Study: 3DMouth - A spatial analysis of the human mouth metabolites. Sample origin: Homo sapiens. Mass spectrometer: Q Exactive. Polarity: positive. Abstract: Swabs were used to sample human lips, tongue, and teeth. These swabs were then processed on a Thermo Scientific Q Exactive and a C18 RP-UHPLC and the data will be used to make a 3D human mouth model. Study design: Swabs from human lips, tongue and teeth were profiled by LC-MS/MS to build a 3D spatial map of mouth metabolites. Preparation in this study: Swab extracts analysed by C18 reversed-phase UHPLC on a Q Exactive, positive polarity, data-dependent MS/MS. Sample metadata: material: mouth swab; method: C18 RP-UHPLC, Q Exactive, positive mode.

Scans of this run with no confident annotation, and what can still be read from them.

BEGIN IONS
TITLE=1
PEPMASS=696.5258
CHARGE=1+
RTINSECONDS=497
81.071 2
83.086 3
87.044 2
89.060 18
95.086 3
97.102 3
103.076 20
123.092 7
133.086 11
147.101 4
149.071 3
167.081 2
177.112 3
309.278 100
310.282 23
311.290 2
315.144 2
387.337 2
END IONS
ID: [M+NH4]+ of C36H70O11; a weak lead is CCCCCCCCC=CCCCCCCCC(=O)OCCOCCOCCOCCOCCOCCOCCOCCOCCO or something close to it. Confidence 0.63.
Possible structures for C36H70O11 [M+NH4]+ (probability): CCCCCCCCC=CCCCCCCCC(=O)OCCOCCOCCOCCOCCOCCOCCOCCOCCO, p=63%; something else, p=37%
Peaks: 309.278 C20H37O2+; 133.086 C6H13O3+; 103.076 C5H11O2+; 89.060 C4H9O2+

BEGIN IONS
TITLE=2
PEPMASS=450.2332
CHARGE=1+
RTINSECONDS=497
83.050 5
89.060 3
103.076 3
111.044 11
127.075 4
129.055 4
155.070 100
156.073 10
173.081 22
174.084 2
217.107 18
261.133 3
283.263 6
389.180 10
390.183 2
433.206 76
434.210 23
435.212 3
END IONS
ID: Likely 1,4,7,14,17,20-hexaoxacyclohexacosane-8,13,21,26-tetrone, O=C1CCCCC(=O)OCCOCCOC(=O)CCCCC(=O)OCCOCCO1 (C20H32O10, [M+NH4]+). Confidence 0.74.
Possible structures for C20H32O10 [M+NH4]+ (probability): 1,4,7,14,17,20-hexaoxacyclohexacosane-8,13,21,26-tetrone, O=C1CCCCC(=O)OCCOCCOC(=O)CCCCC(=O)OCCOCCO1, p=74%; something else, p=26%
Peaks: 433.206 C20H33O10+ (loss of NH3); 389.180 C18H29O9+ (loss of C2H7NO); 217.107 C10H17O5+; 111.044 C6H7O2+; 83.050 C5H7O+

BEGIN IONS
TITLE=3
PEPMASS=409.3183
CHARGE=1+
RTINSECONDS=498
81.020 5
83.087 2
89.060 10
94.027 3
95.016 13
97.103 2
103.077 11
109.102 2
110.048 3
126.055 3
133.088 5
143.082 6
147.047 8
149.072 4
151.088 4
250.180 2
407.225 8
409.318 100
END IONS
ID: Composition C25H42N2NaO+; not identified further. Another ion of the same compound would help confirm this.

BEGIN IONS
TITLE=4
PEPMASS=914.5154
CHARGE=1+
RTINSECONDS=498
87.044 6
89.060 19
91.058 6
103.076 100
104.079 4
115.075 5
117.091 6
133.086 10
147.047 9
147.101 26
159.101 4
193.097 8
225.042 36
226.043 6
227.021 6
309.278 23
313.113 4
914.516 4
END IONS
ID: Fragments with one fitting formula: 89.060 C4H9O2+, 87.044 C4H7O2+.

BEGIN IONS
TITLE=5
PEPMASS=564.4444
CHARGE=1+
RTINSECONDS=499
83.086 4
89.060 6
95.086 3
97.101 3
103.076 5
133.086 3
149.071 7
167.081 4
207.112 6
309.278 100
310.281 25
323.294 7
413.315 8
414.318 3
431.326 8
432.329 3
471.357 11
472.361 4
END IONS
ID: [M+NH4]+ of C30H58O8; a weak lead is CCCCCCCCC=CCCCCCCCC(=O)OCCOCCOCCOCCOCCOCCO or something close to it. Confidence 0.51.
Possible structures for C30H58O8 [M+NH4]+ (probability): CCCCCCCCC=CCCCCCCCC(=O)OCCOCCOCCOCCOCCOCCO, p=18%; something else, p=82%
Peaks: 309.278 C20H37O2+; 103.076 C5H11O2+; 83.086 C6H11+

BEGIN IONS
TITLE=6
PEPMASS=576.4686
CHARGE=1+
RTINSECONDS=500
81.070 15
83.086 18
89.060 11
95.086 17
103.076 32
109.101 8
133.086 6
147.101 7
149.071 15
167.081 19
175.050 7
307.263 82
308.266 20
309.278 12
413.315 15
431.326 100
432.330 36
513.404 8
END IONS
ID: Fragments with one fitting formula: 89.060 C4H9O2+, 83.086 C6H11+, 81.070 C6H9+.

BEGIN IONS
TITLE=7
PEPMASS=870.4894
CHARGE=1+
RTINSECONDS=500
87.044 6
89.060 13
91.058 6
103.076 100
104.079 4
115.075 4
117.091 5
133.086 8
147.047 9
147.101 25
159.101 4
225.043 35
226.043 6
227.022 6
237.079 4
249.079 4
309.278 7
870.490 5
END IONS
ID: Fragments with one fitting formula: 89.060 C4H9O2+, 87.044 C4H7O2+.

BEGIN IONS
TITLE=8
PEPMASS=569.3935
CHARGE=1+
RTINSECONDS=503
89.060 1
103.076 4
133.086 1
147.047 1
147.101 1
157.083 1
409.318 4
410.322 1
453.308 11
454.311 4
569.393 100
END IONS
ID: Ion formula probably C32H54N2NaO5+. Another ion of the same compound would help confirm this. Confidence 0.83.
Peaks: 569.393 C32H54N2NaO5+ (precursor); 453.308 C26H42N2NaO3+; 409.318 C25H42N2NaO+; 157.083 C6H14NaO3+; 147.101 C7H15O3+; 103.076 C5H11O2+

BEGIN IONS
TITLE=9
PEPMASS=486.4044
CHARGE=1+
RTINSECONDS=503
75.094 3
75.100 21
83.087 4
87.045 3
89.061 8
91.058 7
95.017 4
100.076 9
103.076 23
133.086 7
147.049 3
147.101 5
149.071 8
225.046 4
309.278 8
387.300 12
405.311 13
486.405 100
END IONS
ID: Fragments with one fitting formula: 89.061 C4H9O2+, 87.045 C4H7O2+, 83.087 C6H11+.

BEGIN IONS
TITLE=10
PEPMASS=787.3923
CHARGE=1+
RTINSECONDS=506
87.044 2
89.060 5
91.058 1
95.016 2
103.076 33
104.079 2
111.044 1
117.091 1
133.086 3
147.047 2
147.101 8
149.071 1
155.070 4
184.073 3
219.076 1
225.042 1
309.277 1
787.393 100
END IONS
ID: Fragments with one fitting formula: 89.060 C4H9O2+, 87.044 C4H7O2+.

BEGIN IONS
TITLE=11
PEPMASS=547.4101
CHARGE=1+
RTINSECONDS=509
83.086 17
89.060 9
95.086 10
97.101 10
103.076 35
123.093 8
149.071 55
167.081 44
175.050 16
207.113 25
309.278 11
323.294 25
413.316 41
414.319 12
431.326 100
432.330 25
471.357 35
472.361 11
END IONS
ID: Ion formula probably C32H55N2O5+. Confidence 0.85.
Peaks: 471.357 C29H47N2O3+ (loss of C3H8O2); 431.326 C26H43N2O3+; 413.316 C26H41N2O2+; 323.294 C21H39O2+; 309.278 C20H37O2+; 207.113 C11H15N2O2+; 175.050 C9H7N2O2+; 167.081 C8H11N2O2+; 149.071 C8H9N2O+; 123.093 C7H11N2+; 103.076 C5H11O2+; 97.101 C7H13+; 95.086 C7H11+; 83.086 C6H11+

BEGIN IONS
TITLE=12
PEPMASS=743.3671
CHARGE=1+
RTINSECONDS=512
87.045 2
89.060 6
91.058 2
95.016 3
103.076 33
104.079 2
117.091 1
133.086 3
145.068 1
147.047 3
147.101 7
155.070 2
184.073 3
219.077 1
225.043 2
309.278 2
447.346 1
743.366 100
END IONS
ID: Fragments with one fitting formula: 89.060 C4H9O2+, 87.045 C4H7O2+.

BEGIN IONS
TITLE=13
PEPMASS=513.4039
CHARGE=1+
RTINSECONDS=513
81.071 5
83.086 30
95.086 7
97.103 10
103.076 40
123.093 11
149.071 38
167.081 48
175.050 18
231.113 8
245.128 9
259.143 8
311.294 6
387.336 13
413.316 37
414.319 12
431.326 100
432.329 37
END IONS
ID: Ion formula probably C32H53N2O3+. Confidence 0.60.
Peaks: 431.326 C26H43N2O3+ (loss of C6H10); 413.316 C26H41N2O2+; 387.336 C25H43N2O+; 311.294 C20H39O2+; 259.143 C15H19N2O2+; 245.128 C14H17N2O2+; 231.113 C13H15N2O2+; 175.050 C9H7N2O2+; 167.081 C8H11N2O2+; 149.071 C8H9N2O+; 123.093 C7H11N2+; 103.076 C5H11O2+; 97.103 C7H13+; 95.086 C7H11+; 83.086 C6H11+; 81.071 C6H9+

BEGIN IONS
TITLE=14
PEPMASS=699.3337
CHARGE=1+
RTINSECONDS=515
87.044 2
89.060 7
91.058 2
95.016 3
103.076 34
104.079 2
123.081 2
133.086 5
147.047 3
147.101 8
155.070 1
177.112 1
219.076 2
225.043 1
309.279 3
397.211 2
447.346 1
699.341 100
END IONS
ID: Fragments with one fitting formula: 89.060 C4H9O2+, 87.044 C4H7O2+.

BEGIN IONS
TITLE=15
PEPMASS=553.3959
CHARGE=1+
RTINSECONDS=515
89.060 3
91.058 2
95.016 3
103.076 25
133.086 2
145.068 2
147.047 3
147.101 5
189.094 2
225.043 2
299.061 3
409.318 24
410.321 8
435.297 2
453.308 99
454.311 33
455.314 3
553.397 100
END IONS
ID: Likely formula C32H54N2O4 ([M+Na]+, ion C32H54N2NaO4+). Another ion of the same compound would help confirm this. Confidence 0.82.
Peaks: 553.397 C32H54N2NaO4+ (precursor); 453.308 C26H42N2NaO3+; 147.101 C7H15O3+; 103.076 C5H11O2+

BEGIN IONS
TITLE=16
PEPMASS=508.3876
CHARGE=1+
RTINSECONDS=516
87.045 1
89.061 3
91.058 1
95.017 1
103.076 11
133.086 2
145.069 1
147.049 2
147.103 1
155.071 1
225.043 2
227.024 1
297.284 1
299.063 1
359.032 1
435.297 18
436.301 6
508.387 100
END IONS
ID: Fragments with one fitting formula: 89.061 C4H9O2+. Ranked ion formulas (unconfirmed): C26H54NO8+, score 0.23.

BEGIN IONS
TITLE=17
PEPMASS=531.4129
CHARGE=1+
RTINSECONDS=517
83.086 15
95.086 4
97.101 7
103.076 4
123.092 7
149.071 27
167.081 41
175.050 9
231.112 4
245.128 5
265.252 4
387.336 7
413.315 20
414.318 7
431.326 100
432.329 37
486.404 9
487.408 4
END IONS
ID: Likely formula C32H54N2O4 ([M+H]+, ion C32H55N2O4+). Confidence 0.89.
Peaks: 431.326 C26H43N2O3+; 413.315 C26H41N2O2+; 245.128 C14H17N2O2+; 231.112 C13H15N2O2+; 175.050 C9H7N2O2+; 167.081 C8H11N2O2+; 149.071 C8H9N2O+; 123.092 C7H11N2+; 103.076 C5H11O2+; 97.101 C7H13+; 83.086 C6H11+

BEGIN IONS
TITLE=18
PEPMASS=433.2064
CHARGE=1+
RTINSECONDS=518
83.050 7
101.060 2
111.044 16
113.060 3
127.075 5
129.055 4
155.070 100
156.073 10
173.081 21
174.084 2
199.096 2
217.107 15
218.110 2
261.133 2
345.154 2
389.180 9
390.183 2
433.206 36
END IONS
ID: Tentatively 1,4,7,14,17,20-hexaoxacyclohexacosane-8,13,21,26-tetrone, O=C1CCCCC(=O)OCCOCCOC(=O)CCCCC(=O)OCCOCCO1 (C20H32O10, [M+H]+). Confidence 0.67.
Possible structures for C20H32O10 [M+H]+ (probability): 1,4,7,14,17,20-hexaoxacyclohexacosane-8,13,21,26-tetrone, O=C1CCCCC(=O)OCCOCCOC(=O)CCCCC(=O)OCCOCCO1, p=67%; something else, p=33%
Peaks: 433.206 C20H33O10+ (precursor); 389.180 C18H29O9+ (loss of C2H4O); 217.107 C10H17O5+; 129.055 C6H9O3+; 127.075 C7H11O2+; 111.044 C6H7O2+; 83.050 C5H7O+

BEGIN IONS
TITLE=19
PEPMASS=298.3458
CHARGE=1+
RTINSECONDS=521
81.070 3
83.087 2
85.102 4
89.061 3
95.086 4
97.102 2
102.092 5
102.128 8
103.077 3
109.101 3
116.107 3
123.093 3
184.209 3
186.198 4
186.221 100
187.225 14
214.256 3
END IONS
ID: Fragments with one fitting formula: 102.128 C6H16N+. Ranked ion formulas (unconfirmed): C20H44N+, score 0.46.

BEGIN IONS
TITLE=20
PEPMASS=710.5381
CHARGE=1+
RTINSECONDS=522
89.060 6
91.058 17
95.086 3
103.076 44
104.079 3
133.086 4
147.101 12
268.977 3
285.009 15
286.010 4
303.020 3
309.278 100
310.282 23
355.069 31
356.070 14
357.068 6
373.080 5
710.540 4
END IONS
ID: Ion formula probably C37H76NO11+. Confidence 0.74.
Possible structures for C37H72O11 [M+NH4]+ (probability): CCCCCCCCC=CCCCCCCCC(=O)OCCOCCOCCOCCOCCOCCOCCOCCOCCOC (in silico), p=13%; something else, p=87%
Peaks: 710.540 C37H76NO11+ (precursor); 309.278 C20H37O2+; 147.101 C7H15O3+; 103.076 C5H11O2+

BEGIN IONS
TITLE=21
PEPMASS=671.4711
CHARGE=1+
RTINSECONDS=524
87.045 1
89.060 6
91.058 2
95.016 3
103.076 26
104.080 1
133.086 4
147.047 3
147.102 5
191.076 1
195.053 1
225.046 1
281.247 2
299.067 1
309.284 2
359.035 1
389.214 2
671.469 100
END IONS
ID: Ion formula probably C35H68NaO10+. Confidence 0.59.
Possible structures for C35H68O10 [M+Na]+ (probability): CCCCCCCCC=CCCCCCCCC(=O)OCCOCCOCCOCCOCCOCCOCCOCCOC (in silico), p=15%; something else, p=85%
Peaks: 671.469 C35H68NaO10+ (precursor); 389.214 C17H34NaO8+; 147.102 C7H15O3+; 103.076 C5H11O2+; 87.045 C4H7O2+

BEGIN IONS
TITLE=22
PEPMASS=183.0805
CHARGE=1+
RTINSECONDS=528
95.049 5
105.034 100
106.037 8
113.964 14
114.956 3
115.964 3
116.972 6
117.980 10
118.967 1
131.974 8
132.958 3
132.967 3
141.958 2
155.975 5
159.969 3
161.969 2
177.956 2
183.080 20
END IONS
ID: Likely Benzophenone, O=C(c1ccccc1)c1ccccc1 (C13H10O, [M+H]+). Confidence 0.78.
Possible structures for C13H10O [M+H]+ (probability): Benzophenone, O=C(c1ccccc1)c1ccccc1, p=78%; something else, p=22%
Peaks: 183.080 C13H11O+ (precursor); 105.034 C7H5O+ benzoyl; 95.049 C6H7O+ (loss of C7H4)

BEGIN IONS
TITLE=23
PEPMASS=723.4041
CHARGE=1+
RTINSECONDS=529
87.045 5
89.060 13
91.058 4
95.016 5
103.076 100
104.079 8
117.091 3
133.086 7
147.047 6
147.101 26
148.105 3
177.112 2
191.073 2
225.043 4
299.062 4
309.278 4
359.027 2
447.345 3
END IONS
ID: Fragments with one fitting formula: 89.060 C4H9O2+, 87.045 C4H7O2+.

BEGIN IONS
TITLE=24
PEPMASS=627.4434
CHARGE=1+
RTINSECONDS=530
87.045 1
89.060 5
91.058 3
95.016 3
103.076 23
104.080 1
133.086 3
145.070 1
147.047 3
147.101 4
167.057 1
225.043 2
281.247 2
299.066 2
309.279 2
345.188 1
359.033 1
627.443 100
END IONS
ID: Ion formula probably C33H64NaO9+. Confidence 0.75.
Possible structures for C33H64O9 [M+Na]+ (probability): CCCCCCCCC=CCCCCCCCC(=O)OCCOCCOCCOCCOCCOCCOCCOC (in silico), p=15%; something else, p=85%
Peaks: 627.443 C33H64NaO9+ (precursor); 345.188 C15H30NaO7+; 167.057 C5H11O6+; 147.101 C7H15O3+; 103.076 C5H11O2+; 87.045 C4H7O2+

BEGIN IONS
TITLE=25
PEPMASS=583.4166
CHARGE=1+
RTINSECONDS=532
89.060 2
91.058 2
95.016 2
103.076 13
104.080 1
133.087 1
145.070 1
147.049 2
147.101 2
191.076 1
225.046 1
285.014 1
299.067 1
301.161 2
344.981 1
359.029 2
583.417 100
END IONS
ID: Likely formula C31H60O8 ([M+Na]+, ion C31H60NaO8+). Confidence 0.87.
Possible structures for C31H60O8 [M+Na]+ (probability): CCCCCCCCC=CCCCCCCCC(=O)OCCOCCOCCOCCOCCOCCOC (in silico), p=19%; something else, p=81%
Peaks: 583.417 C31H60NaO8+ (precursor); 147.101 C7H15O3+; 103.076 C5H11O2+
